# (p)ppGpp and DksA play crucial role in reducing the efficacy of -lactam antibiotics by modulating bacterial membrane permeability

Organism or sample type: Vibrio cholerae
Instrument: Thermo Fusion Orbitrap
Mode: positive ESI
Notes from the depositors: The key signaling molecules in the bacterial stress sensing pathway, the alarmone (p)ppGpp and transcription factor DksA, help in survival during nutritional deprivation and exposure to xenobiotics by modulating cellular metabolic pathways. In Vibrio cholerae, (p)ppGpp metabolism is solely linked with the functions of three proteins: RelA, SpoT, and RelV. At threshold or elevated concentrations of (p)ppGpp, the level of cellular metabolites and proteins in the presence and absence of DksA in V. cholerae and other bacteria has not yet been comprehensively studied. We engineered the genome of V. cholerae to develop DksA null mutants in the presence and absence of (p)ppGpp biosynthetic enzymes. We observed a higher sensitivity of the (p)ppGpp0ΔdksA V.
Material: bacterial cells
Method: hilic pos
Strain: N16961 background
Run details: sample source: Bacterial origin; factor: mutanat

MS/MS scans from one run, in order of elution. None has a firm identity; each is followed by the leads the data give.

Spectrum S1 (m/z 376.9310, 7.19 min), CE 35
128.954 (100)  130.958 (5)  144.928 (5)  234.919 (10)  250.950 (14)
Likely inorganic or metal-containing ion. The spectrum may be mixed.

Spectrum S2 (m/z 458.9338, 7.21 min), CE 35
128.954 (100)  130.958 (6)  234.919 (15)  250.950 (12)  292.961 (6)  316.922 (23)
Likely inorganic or metal-containing ion.

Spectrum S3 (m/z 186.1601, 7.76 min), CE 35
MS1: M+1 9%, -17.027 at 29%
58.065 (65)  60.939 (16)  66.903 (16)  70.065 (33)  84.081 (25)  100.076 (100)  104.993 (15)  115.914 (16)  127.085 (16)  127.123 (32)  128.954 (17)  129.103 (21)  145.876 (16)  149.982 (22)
Likely formula C9H19N3O ([M+H]+, ion C9H20N3O+).
Assigned peaks: 58.065 C3H8N+ (loss of C6H12N2O); 70.065 C4H8N+ (loss of C5H12N2O); 84.081 C5H10N+ (loss of C4H10N2O); 100.076 C5H10NO+ (loss of C4H10N2); 127.123 C7H15N2+ (loss of C2H5NO); 129.103 C6H13N2O+ (loss of C3H7N)
